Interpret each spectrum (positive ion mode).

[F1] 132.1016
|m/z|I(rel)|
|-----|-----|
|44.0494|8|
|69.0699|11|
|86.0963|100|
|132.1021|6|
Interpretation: Likely Leucine, CC(C)CC(N)C(=O)O or a close isomer (C6H13NO2, [M+H]+). Retention time: 6.1 min. Energy setting: 50.
Peaks:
  44.0494: C2H6N+ (loss of C4H8O2)
  69.0699: C5H9+ (loss of CH5NO2)
  86.0963: C5H12N+ (loss of CH2O2)
  132.1021: C6H14NO2+ (precursor)
Ranked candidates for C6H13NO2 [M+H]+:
  Leucine, CC(C)CC(N)C(=O)O (82%)
  other (18%)

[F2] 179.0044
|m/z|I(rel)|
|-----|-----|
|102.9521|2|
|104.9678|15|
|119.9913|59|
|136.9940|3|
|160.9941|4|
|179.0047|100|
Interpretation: Reads as inorganic or metal-containing ion. A better scan would help confirm this. Retention time: 6.1 min. Energy setting: 50.

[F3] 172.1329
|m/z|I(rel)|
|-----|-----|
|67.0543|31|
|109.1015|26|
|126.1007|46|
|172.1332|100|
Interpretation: Ion formula C9H18NO2+; adduct and structure open. Retention time: 6.1 min. Energy setting: 50.
Peaks:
  67.0543: C5H7+ (loss of C4H11NO2)
  109.1015: C8H13+ (loss of CH5NO2)
  172.1332: C9H18NO2+ (precursor)

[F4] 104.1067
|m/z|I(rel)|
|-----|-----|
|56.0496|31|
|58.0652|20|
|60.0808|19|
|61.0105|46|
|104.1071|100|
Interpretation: Ion formula C5H14NO+; adduct and structure open. The spectrum may be mixed. Retention time: 6.1 min. Energy setting: 50.
Peaks:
  56.0496: C3H6N+ (loss of C2H8O)
  58.0652: C3H8N+ (loss of C2H6O)
  60.0808: C3H10N+ (loss of C2H4O)
  104.1071: C5H14NO+ (precursor)

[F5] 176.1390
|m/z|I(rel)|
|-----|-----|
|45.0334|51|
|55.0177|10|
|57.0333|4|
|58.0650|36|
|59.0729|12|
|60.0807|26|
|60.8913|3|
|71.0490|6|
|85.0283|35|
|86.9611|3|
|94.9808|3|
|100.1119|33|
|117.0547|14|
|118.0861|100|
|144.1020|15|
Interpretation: Tentative composition C7H18N3O2+. Retention time: 6.1 min. Energy setting: 50.
Peaks:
  45.0334: C2H5O+ (loss of C5H13N3O)
  55.0177: C3H3O+ (loss of C4H15N3O)
  57.0333: C3H5O+ (loss of C4H13N3O)
  58.0650: C3H8N+ (loss of C4H10N2O2)
  60.0807: C3H10N+ (loss of C4H8N2O2)
  71.0490: C4H7O+ (loss of C3H11N3O)
  85.0283: C4H5O2+ (loss of C3H13N3)
  100.1119: C6H14N+ (loss of CH4N2O2)
  118.0861: C5H12NO2+ (loss of C2H6N2)

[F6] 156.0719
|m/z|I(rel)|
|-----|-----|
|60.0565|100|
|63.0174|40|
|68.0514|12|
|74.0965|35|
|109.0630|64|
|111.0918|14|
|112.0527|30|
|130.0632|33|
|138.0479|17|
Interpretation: By mass alone: 111.0918 C6H11N2+. No formula scored well. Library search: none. The spectrum may be mixed. Retention time: 6.0 min. Energy setting: 50.

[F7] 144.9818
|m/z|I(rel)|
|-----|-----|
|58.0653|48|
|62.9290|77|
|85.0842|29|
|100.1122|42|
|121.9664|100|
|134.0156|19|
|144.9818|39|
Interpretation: Reads as inorganic or metal-containing ion. A better scan would help confirm this. The spectrum may be mixed. Retention time: 6.1 min. Energy setting: 50.

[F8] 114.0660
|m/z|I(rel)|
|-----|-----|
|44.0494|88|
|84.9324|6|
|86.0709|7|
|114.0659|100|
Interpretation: C4H8N3O+; most likely C4H7N3O as [M+H]+. No structure assigned. Retention time: 6.1 min. Energy setting: 50.
Peaks:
  44.0494: C2H6N+ (loss of C2H2N2O)
  86.0709: C3H8N3+ (loss of CO)
  114.0659: C4H8N3O+ (precursor)
Ranked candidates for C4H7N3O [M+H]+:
  Creatinine, CN1CC(=O)NC1=N (37%)
  other (63%)

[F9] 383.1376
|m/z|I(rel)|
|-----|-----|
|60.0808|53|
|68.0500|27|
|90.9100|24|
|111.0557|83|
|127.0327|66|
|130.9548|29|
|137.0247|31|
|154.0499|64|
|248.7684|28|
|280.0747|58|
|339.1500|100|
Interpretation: C16H23N4O5S+; most likely C16H22N4O5S as [M+H]+. No structure assigned. Likely class: Lactams. Retention time: 6.1 min. Energy setting: 50.
Peaks:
  60.0808: C3H10N+
  68.0500: C4H6N+
  111.0557: C5H7N2O+
  127.0327: C5H7N2S+
  154.0499: C7H8NO3+
  280.0747: C12H14N3O3S+ (loss of C4H9NO2)

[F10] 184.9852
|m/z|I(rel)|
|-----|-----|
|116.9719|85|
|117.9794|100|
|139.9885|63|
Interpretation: Reads as inorganic or metal-containing ion. A better scan would help confirm this. The spectrum may be mixed. Retention time: 6.1 min. Energy setting: 50.

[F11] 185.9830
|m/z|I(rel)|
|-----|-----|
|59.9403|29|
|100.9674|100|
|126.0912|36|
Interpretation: Reads as inorganic or metal-containing ion. A better scan would help confirm this. The spectrum may be mixed. Retention time: 6.1 min. Energy setting: 50.

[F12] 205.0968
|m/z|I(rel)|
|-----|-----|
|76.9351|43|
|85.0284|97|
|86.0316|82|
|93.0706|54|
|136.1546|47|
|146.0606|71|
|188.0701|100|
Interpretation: [M+H]+ of C11H12N2O2, probably Tryptophan, NC(Cc1c[nH]c2ccccc12)C(=O)O. Retention time: 6.0 min. Energy setting: 50.
Peaks:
  85.0284: C4H5O2+ (loss of C7H8N2)
  93.0706: C7H9+ (loss of C4H4N2O2)
  146.0606: C9H8NO+ (loss of C2H5NO)
  188.0701: C11H10NO2+ (loss of NH3)
Ranked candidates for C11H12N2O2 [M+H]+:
  Tryptophan, NC(Cc1c[nH]c2ccccc12)C(=O)O (83%)
  other (17%)

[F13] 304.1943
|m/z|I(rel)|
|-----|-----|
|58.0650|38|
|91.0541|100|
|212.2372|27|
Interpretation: Tentative composition C14H27N2O5+. The selected precursor is its M+1 isotope peak. The spectrum may be mixed. Retention time: 6.0 min. Energy setting: 50.

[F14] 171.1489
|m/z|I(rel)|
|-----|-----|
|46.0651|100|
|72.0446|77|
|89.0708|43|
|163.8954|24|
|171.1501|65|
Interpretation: C9H19N2O+; most likely C9H18N2O as [M+H]+. No structure assigned. Retention time: 6.1 min. Energy setting: 50.
Peaks:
  46.0651: C2H8N+ (loss of C7H11NO)
  72.0446: C3H6NO+ (loss of C6H13N)
  89.0708: C3H9N2O+ (loss of C6H10)
  171.1501: C9H19N2O+ (precursor)
Ranked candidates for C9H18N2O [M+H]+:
  3-Cyclohexyl-1,1-dimethylurea, CN(C)C(=O)NC1CCCCC1 (10%)
  1-Cyclohexyl-3-ethylurea, CCNC(=O)NC1CCCCC1 (3%)
  other (87%)

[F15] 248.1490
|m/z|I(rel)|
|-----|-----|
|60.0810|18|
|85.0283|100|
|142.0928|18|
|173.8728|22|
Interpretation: Likely the lipid CAR 4:0;O (C11H21NO5, [M+H]+). Retention time: 6.0 min. Energy setting: 50.
Peaks:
  60.0810: C3H10N+ (loss of C8H12O5)
  85.0283: C4H5O2+ (loss of C7H17NO3)

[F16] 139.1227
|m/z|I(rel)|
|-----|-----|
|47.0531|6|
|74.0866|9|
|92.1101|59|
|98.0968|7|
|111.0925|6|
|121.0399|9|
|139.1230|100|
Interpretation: Ion formula C8H15N2+; adduct and structure open. A better scan would help confirm this. Retention time: 6.1 min. Energy setting: 50.

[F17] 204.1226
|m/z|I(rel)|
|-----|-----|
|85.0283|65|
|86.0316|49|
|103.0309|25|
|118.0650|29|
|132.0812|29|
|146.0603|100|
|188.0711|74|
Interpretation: Ion formula C9H18NO4+; adduct and structure open. Some main peaks are unassigned, so the spectrum may be mixed. Retention time: 6.0 min. Energy setting: 50.

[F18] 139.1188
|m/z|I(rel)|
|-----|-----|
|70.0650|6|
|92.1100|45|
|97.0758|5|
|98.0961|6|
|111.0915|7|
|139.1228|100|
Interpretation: No formula scored well. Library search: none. The spectrum may be mixed. Retention time: 6.1 min. Energy setting: 50.

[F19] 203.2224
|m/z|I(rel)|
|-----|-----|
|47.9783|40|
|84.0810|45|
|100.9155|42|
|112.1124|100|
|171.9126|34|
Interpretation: Tentative composition C10H27N4+. Some main peaks are unassigned, so the spectrum may be mixed. Retention time: 6.1 min. Energy setting: 50.

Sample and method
Sample origin: Homo sapiens (uninfected)
Mass spectrometer: Thermo Orbitrap Exploris 240
Health: uninfected
Dose: 41 µM
Material: red blood cells
Time: 8 h
Sample: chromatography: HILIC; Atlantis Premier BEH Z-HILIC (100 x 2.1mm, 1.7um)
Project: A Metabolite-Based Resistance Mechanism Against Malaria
